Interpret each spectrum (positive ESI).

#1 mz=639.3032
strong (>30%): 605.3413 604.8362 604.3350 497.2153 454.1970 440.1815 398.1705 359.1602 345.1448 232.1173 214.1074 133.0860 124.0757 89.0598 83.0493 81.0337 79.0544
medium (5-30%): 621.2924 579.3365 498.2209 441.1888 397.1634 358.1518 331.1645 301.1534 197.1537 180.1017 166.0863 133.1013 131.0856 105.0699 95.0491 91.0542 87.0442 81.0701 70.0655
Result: Precursor loses H2O to 621.2924. Low-mass fragments fit 131.0856 C10H11+, 124.0757 C7H10NO+, 105.0699 C8H9+, 95.0491 C6H7O+, 91.0542 C7H7+, 89.0598 C4H9O2+, 87.0442 C4H7O2+, 83.0493 C5H7O+, 81.0701 C6H9+, 81.0337 C5H5O+, 79.0544 C6H7+, 70.0655 C4H8N+. RT = 225 s

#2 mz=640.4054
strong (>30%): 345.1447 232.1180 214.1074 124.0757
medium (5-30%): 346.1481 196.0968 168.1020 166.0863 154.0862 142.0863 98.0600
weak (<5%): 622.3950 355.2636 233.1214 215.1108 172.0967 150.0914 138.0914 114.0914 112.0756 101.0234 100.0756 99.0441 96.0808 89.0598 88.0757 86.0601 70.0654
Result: Low-mass fragments fit 154.0862 C8H12NO2+, 142.0863 C7H12NO2+, 124.0757 C7H10NO+, 98.0600 C5H8NO+. RT = 240 s

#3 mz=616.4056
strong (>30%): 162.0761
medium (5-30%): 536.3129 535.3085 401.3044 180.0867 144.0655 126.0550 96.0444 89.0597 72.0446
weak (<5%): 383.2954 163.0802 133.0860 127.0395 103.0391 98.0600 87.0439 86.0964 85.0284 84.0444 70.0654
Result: Formula candidates: C32H58NO10+ (score 0.61, explains 82%). Under C32H58NO10+: assigned ions: 180.0867 C6H14NO5+, 162.0761 C6H12NO4+, 89.0597 C4H9O2+. RT = 203 s

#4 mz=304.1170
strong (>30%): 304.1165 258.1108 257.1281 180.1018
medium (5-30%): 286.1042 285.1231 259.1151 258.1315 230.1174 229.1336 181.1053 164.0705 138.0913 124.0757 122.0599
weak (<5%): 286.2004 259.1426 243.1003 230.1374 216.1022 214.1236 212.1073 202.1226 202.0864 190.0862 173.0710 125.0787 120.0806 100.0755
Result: Ion formula probably C16H18NO5+. This scan alone may not settle the call. RT = 213 s

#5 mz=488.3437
strong (>30%): 133.0860 89.0597 [C4H9O2+]
medium (5-30%): 415.2550 [C18H39O10+ loss of C4H11N] 349.1468 345.1446 177.1122 [C8H17O4+] 103.0754 [C5H11O2+] 87.0441 [C4H7O2+] 86.0965 73.0287 [C3H5O2+] 71.0495 [C4H7O+] 70.0654 59.0496 [C3H7O+]
weak (<5%): 488.3441 [precursor] 447.3459 428.8513 221.1383 202.0836 180.1025 147.1014 145.1013 134.0893 131.0703 [C6H11O3+] 124.0760 121.1013 119.0856 109.1013 107.0855 103.0392 102.0674 95.0856 90.0632 81.0700 73.0651 72.0811 69.0338
Result: Likely formula C22H46O10 ([M+NH4]+, ion C22H50NO10+). Class: Organooxygen compounds. Confidence 0.89. RT = 223 s

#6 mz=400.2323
strong (>30%): 133.0859 89.0597 [C4H9O2+] 87.0441 [C4H7O2+]
medium (5-30%): 322.2010 [C18H28NO4+ loss of C2H6O3] 193.1223 [C12H17O2+] 177.1121 [C8H17O4+] 175.0966 [C8H15O4+] 165.1274 [C11H17O+] 147.1167 [C11H15+] 131.0703 [C6H11O3+] 130.0862 [C6H12NO2+] 103.0753 [C5H11O2+] 59.0496 [C3H7O+]
weak (<5%): 383.2279 219.1228 207.1228 148.0968 142.1226 121.1010 [C9H13+] 121.0858 119.0855 117.0909 113.0595 105.0698 [C8H9+] 86.0965 74.0239 73.0650 73.0286 72.0811 70.0654 [C4H8N+]
Result: Ion formula probably C20H34NO7+. Confidence 0.83. RT = 176 s

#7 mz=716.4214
strong (>30%): 290.1228 [C12H20NO7+]
medium (5-30%): 308.1331 [C12H22NO8+] 272.1123 [C12H18NO6+] 254.1021 [C12H16NO5+] 226.1070 [C11H16NO4+] 224.0918 [C11H14NO4+] 212.0915 [C10H14NO4+] 200.0915 [C9H14NO4+] 186.0758 [C8H12NO4+] 182.0811 [C9H12NO3+] 168.0653 [C8H10NO3+] 164.0703 [C9H10NO2+] 162.0761 [C6H12NO4+] 146.0812 138.0547 126.0550 110.0600 99.0440 [C5H7O2+] 96.0443 95.0491 [C6H7O+] 84.0444 83.0492 [C5H7O+] 81.0336 [C5H5O+] 79.0543 [C6H7+]
weak (<5%): 716.4257 [precursor] 291.1264 228.0864 [C10H14NO5+] 198.0760 [C9H12NO4+] 145.0734 131.0853 [C10H11+] 128.0705 105.0697 [C8H9+] 93.0700 91.0542 [C7H7+] 89.0597 [C4H9O2+] 81.0699 [C6H9+]
Result: Ion formula probably C36H62NO13+. Confidence 0.72. RT = 209 s

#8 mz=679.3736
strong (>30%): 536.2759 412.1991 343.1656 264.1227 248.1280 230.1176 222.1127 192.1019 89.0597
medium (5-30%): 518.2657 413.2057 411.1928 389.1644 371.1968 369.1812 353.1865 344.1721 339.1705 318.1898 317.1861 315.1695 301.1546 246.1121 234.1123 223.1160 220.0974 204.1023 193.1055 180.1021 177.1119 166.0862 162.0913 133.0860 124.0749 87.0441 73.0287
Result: Low-mass fragments fit 89.0597 C4H9O2+, 87.0441 C4H7O2+, 73.0287 C3H5O2+. RT = 275 s

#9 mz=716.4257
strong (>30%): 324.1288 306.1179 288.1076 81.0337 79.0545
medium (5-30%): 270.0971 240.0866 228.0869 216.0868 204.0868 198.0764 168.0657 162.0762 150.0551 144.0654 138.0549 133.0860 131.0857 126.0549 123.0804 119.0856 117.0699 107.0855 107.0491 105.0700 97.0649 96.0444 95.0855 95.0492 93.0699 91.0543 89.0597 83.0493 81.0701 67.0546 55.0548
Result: Low-mass fragments fit 168.0657 C8H10NO3+, 162.0762 C6H12NO4+, 144.0654 C6H10NO3+, 138.0549 C7H8NO2+, 131.0857 C10H11+, 126.0549 C6H8NO2+, 123.0804 C8H11O+, 119.0856 C9H11+, 117.0699 C9H9+, 107.0855 C8H11+, 107.0491 C7H7O+, 105.0700 C8H9+, 97.0649 C6H9O+, 96.0444 C5H6NO+, 95.0855 C7H11+, 95.0492 C6H7O+, 93.0699 C7H9+, 91.0543 C7H7+, 89.0597 C4H9O2+, 83.0493 C5H7O+, 81.0701 C6H9+, 81.0337 C5H5O+, 79.0545 C6H7+, 67.0546 C5H7+, 55.0548 C4H7+. RT = 243 s

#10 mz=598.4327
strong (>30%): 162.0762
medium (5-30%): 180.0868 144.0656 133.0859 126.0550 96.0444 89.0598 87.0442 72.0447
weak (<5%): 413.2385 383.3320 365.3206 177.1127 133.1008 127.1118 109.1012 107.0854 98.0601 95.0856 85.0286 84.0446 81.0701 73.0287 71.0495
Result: Formula candidates: C33H60NO8+ (score 0.28, explains 91%). Low-mass fragments fit 162.0762 C6H12NO4+, 144.0656 C6H10NO3+, 126.0550 C6H8NO2+, 96.0444 C5H6NO+, 89.0598 C4H9O2+, 87.0442 C4H7O2+, 72.0447 C3H6NO+. RT = 256 s

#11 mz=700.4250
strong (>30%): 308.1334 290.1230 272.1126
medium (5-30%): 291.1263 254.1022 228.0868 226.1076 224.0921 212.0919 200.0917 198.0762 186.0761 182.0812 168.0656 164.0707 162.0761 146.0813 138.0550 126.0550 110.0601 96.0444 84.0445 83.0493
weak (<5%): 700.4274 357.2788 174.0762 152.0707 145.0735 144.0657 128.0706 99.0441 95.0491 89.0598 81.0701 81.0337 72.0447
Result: Formula candidates: C36H62NO12+ (score 0.79, explains 100%). Under C36H62NO12+: fragment formulas: 308.1334 C12H22NO8+, 290.1230 C12H20NO7+, 272.1126 C12H18NO6+, 254.1022 C12H16NO5+, 228.0868 C10H14NO5+, 226.1076 C11H16NO4+, 224.0921 C11H14NO4+, 212.0919 C10H14NO4+, 200.0917 C9H14NO4+, 198.0762 C9H12NO4+, 186.0761 C8H12NO4+, 182.0812 C9H12NO3+, 168.0656 C8H10NO3+, 164.0707 C9H10NO2+, 162.0761 C6H12NO4+, 146.0813 C6H12NO3+, 144.0657 C6H10NO3+, 138.0550 C7H8NO2+, 128.0706 C6H10NO2+, 126.0550 C6H8NO2+, 110.0601 C6H8NO+, 99.0441 C5H7O2+, 96.0444 C5H6NO+, 95.0491 C6H7O+, 84.0445 C4H6NO+, 83.0493 C5H7O+, 81.0337 C5H5O+. RT = 259 s

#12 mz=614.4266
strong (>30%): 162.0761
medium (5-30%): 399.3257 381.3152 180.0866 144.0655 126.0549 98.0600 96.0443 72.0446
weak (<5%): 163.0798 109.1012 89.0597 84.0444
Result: Low-mass fragments fit 144.0655 C6H10NO3+, 126.0549 C6H8NO2+, 98.0600 C5H8NO+, 96.0443 C5H6NO+, 72.0446 C3H6NO+. RT = 230 s

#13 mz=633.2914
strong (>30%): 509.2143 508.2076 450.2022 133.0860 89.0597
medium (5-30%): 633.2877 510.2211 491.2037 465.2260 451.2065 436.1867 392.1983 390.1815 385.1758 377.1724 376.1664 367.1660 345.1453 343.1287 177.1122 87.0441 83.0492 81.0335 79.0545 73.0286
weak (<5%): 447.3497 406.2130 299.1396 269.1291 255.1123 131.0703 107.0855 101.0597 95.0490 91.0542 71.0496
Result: Low-mass fragments fit 89.0597 C4H9O2+, 87.0441 C4H7O2+, 83.0492 C5H7O+, 81.0335 C5H5O+, 79.0545 C6H7+, 73.0286 C3H5O2+. RT = 235 s

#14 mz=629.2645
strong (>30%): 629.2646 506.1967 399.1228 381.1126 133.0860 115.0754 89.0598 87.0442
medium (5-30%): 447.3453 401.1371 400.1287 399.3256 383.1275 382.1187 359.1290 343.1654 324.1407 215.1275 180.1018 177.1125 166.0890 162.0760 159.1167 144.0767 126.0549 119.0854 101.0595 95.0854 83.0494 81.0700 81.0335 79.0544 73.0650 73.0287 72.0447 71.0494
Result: Low-mass fragments fit 159.1167 C12H15+, 144.0767 C5H10N3O2+, 126.0549 C6H8NO2+, 119.0854 C9H11+, 115.0754 C6H11O2+, 101.0595 C5H9O2+, 95.0854 C7H11+, 89.0598 C4H9O2+, 87.0442 C4H7O2+, 83.0494 C5H7O+, 81.0700 C6H9+, 81.0335 C5H5O+, 79.0544 C6H7+, 73.0650 C4H9O+, 73.0287 C3H5O2+, 72.0447 C3H6NO+, 71.0494 C4H7O+. RT = 244 s

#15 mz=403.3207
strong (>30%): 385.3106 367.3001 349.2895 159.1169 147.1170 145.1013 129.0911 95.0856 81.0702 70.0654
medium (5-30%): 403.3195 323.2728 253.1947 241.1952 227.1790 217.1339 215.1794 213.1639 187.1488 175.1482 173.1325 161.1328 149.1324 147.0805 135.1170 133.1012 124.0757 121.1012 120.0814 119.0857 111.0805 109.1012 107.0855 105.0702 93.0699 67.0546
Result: Precursor loses H2O to 385.3106, 2 H2O to 367.3001, 3 H2O to 349.2895. Low-mass fragments fit 173.1325 C13H17+, 161.1328 C12H17+, 159.1169 C12H15+, 149.1324 C11H17+, 147.1170 C11H15+, 145.1013 C11H13+, 135.1170 C10H15+, 129.0911 C7H13O2+, 124.0757 C7H10NO+, 121.1012 C9H13+, 120.0814 C8H10N+, 119.0857 C9H11+, 111.0805 C7H11O+, 109.1012 C8H13+, 107.0855 C8H11+, 105.0702 C8H9+, 95.0856 C7H11+, 93.0699 C7H9+, 81.0702 C6H9+, 70.0654 C4H8N+, 67.0546 C5H7+. RT = 253 s

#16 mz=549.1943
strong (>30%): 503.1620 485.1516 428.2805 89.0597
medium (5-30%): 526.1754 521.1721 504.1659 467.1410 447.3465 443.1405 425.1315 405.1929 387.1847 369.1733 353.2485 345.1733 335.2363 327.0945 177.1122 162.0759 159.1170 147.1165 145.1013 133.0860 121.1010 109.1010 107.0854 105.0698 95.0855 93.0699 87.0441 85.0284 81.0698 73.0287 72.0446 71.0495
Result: Low-mass fragments fit 159.1170 C12H15+, 147.1165 C11H15+, 145.1013 C11H13+, 121.1010 C9H13+, 109.1010 C8H13+, 107.0854 C8H11+, 105.0698 C8H9+, 95.0855 C7H11+, 93.0699 C7H9+, 89.0597 C4H9O2+, 87.0441 C4H7O2+, 85.0284 C4H5O2+, 81.0698 C6H9+, 73.0287 C3H5O2+, 72.0446 C3H6NO+, 71.0495 C4H7O+. RT = 247 s

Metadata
Organism: Homo sapiens
MS platform: Q Exactive
Study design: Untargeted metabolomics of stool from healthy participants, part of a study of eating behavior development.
Method: C18 RP-UHPLC, Q Exactive, positive mode
Material: stool
Extract: ethanol-water (9:1)
Clinical group: healthy
Project: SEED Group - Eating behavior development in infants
Tags: Metabolomics
